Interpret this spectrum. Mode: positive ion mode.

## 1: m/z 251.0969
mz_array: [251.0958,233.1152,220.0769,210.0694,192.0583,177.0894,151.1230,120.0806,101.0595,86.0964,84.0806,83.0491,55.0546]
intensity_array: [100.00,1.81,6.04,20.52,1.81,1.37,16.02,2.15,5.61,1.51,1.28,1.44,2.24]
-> Fragments with one fitting formula: 151.1230 C9H15N2+, 120.0806 C8H10N+, 84.0806 C5H10N+, 55.0546 C4H7+. RT 129 s.

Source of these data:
Source given for the study: environmental samples
Mass spectrometer: Q Exactive
Method: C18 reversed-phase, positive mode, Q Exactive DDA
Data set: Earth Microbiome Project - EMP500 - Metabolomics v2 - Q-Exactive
